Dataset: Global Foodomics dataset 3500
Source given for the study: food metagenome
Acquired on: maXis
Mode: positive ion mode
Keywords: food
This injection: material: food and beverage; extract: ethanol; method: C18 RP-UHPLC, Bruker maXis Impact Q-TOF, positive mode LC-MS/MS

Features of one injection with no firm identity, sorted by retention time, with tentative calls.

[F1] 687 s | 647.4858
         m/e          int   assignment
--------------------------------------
     127.111            2    C8H15O+
     183.175            2   C12H23O+
     197.192            2
     209.116            1
     237.147            3 C12H22NaO3+
     255.160            1
     265.178           19 C14H26NaO3+
     266.182            3
     293.209            1
     311.223            2
     383.317            7
     384.317            3
     405.300            4  C25H41O4+
     406.301            2
     411.346            1  C25H47O4+
     425.326            2  C25H45O5+
     447.308            6 C25H44NaO5+
     448.313            2
     481.388            2  C29H53O5+
     503.371           10 C29H52NaO5+
     504.376            3
     647.487          100 C37H68NaO7+ (precursor)
Assignment: Ion formula probably C37H68NaO7+.

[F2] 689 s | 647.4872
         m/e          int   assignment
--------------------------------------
     127.111            2    C8H15O+
     183.174            2   C12H23O+
     197.190            3   C13H25O+
     209.117            3  C12H17O3+
     237.145            2 C12H22NaO3+
     265.179           17  C16H25O3+
     266.183            2
     293.210            5  C18H29O3+
     311.221            3  C18H31O4+
     355.288            2
     383.315            8  C23H43O4+
     384.322            2
     405.298            4
     425.328            2
     447.309           10 C25H44NaO5+
     448.313            3
     467.415            2
     481.389            3  C29H53O5+
     503.372            9
     504.376            3
     531.404            2
     647.486          100 C37H68NaO7+ (precursor)
Assignment: Ion formula probably C37H68NaO7+.

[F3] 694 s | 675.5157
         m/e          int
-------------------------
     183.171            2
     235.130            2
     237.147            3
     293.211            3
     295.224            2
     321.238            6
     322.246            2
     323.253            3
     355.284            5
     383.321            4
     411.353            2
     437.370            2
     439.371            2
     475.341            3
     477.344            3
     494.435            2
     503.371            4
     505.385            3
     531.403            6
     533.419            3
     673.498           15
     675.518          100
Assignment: Ion formula probably C39H72NaO7+. This scan alone may not settle the call.

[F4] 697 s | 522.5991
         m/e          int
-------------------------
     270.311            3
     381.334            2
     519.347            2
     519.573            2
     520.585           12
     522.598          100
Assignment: Composition C36H76N+; not identified further. This scan alone may not settle the call.

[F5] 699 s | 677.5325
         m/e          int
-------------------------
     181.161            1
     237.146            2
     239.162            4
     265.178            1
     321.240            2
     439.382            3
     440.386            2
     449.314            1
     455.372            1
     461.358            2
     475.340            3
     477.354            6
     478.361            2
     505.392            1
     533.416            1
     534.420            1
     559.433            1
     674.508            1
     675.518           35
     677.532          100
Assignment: Ion formula probably C39H74NaO7+.

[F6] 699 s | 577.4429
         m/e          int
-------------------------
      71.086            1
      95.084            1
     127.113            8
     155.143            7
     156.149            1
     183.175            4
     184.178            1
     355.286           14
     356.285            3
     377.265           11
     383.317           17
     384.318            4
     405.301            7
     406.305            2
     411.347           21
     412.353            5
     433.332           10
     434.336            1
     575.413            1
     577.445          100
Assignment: Ion formula probably C33H62NaO6+. This scan alone may not settle the call.

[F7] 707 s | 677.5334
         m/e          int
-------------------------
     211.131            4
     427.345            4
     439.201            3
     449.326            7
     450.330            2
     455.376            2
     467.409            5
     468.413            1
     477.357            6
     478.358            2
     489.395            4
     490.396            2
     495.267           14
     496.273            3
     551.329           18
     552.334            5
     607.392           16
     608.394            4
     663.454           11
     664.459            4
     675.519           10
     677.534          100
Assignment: Ion formula probably C39H74NaO7+.

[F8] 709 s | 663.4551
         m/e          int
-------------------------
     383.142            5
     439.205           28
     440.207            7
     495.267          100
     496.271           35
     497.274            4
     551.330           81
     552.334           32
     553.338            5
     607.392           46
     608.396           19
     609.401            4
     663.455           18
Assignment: Composition C42H64O4P+; not identified further.

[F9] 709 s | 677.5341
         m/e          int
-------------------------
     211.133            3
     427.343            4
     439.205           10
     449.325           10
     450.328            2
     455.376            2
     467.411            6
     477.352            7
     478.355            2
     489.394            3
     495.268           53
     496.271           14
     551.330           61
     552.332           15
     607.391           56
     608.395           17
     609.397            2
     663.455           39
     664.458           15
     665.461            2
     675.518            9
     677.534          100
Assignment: Ion formula probably C39H74NaO7+. Much of the strong signal is not assigned to this ion.

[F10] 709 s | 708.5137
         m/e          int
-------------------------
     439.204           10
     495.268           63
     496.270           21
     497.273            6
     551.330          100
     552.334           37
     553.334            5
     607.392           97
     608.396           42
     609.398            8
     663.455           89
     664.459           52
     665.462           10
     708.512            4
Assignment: Precursor loses C2H7N to 663.455. Tentative formulas, best first: C51H66NO+ (score 0.08, explains 54%). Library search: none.

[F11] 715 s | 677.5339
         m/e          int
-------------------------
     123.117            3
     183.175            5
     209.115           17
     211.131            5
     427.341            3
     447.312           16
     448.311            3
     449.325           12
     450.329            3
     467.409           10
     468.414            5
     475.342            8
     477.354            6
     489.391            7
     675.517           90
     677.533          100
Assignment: Ion formula probably C39H74NaO7+. This scan alone may not settle the call.

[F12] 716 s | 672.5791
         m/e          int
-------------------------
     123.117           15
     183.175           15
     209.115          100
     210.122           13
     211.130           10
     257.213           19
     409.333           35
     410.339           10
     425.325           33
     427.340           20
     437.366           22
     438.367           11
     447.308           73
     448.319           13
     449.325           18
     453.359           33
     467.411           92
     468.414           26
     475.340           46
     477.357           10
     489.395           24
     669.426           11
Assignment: Ion formula probably C39H78NO7+. Another ion of the same compound would help confirm this. Much of the strong signal is not assigned to this ion.

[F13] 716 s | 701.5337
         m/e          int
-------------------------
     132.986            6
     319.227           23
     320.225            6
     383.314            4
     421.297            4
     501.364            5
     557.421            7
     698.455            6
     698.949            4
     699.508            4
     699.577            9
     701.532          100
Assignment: Ion formula probably C41H74NaO7+. This scan alone may not settle the call.

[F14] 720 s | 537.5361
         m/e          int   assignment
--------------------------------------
     281.298           14
     282.279          100  C18H36NO+
     283.283           22
     299.307           26
     300.309            8
     537.533            6 C34H69N2O2+ (precursor)
Assignment: [M+H]+ of C34H68N2O2; a weak lead is N-[2-(hexadecanoylamino)ethyl]hexadecanamide, CCCCCCCCCCCCCCCC(=O)NCCNC(=O)CCCCCCCCCCCCCCC or something close to it. Class: Fatty Acyls. This scan alone may not settle the call.
Candidates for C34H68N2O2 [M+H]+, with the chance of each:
  N-[2-(hexadecanoylamino)ethyl]hexadecanamide, CCCCCCCCCCCCCCCC(=O)NCCNC(=O)CCCCCCCCCCCCCCC, p=60%
  none of these, p=40%

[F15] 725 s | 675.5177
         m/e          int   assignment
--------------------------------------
     141.130            3
     169.121            2
     183.175            2
     209.115           23 C10H18NaO3+
     210.119            1
     211.203            1
     311.222            1  C18H31O4+
     339.250            1 C18H36NaO4+
     425.329            3
     426.329            2
     447.307           14 C25H44NaO5+
     448.314            5
     453.359            2
     467.411            7  C29H55O4+
     468.413            2
     475.340            7 C27H48NaO5+
     476.348            2
     489.391            5 C29H54NaO4+
     490.396            2
     495.442            1  C31H59O4+
     496.452            1
     675.517          100 C39H72NaO7+ (precursor)
Assignment: Ion formula probably C39H72NaO7+.

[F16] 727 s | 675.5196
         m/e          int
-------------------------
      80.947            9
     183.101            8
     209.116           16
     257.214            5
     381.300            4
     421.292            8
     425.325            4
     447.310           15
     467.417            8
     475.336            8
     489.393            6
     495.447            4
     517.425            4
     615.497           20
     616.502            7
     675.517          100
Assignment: Composition C39H72NaO7+; not identified further. This scan alone may not settle the call.

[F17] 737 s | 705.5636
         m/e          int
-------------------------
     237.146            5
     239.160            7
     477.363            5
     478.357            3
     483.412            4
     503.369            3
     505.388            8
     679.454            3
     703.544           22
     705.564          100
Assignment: Ion formula probably C41H78NaO7+. This scan alone may not settle the call.

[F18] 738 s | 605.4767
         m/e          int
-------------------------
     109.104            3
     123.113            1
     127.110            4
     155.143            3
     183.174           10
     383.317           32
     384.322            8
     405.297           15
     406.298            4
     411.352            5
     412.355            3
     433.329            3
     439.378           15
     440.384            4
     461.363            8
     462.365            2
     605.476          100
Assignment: Composition C35H66NaO6+; not identified further.

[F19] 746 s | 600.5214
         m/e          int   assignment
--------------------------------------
      99.080           48    C6H11O+
     183.180           29
     211.205           18   C14H27O+
     355.285           85  C21H39O4+
     377.267           20
     383.315          100  C23H43O4+
     405.299           19
     467.412           96 C32H53NO+•
     489.388           25
Assignment: Ion formula probably C35H70NO6+. Another ion of the same compound would help confirm this.

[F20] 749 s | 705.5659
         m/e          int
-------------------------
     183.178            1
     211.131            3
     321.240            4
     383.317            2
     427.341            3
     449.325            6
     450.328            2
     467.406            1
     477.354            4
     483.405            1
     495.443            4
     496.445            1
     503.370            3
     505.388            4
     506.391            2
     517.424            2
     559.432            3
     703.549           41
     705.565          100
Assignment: Ion formula probably C41H78NaO7+.

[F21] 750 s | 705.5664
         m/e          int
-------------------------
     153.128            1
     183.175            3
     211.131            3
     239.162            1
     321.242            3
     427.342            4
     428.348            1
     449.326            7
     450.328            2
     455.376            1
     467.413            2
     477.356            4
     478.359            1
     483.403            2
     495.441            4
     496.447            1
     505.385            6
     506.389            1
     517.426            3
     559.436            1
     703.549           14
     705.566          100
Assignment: Ion formula probably C41H78NaO7+.

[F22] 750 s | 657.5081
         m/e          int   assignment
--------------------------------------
     109.099            3
     183.175            3
     355.284           17  C21H39O4+
     377.267            7
     378.279            3
     435.344           11
     457.329            9 C27H46NaO4+
     519.442            7  C33H59O4+
     520.446            4
     541.431            6
     657.508          100 C39H70NaO6+ (precursor)
Assignment: C39H70NaO6+; most likely C39H70O6 as [M+Na]+. No structure assigned. Class: Glycerolipids.

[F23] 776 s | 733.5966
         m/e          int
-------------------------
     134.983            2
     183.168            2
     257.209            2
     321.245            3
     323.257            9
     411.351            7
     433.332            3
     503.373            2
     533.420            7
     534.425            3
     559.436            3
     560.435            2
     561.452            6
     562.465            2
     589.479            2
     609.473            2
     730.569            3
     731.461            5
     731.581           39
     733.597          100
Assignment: Ion formula probably C45H81O7+. Another ion of the same compound would help confirm this.

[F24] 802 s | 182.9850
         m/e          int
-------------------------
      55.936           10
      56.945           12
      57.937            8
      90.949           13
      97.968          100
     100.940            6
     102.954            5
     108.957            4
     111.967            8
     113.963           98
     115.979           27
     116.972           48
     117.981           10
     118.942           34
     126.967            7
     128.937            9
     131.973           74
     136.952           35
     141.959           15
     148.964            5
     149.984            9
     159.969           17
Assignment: Likely inorganic or metal-containing ion.
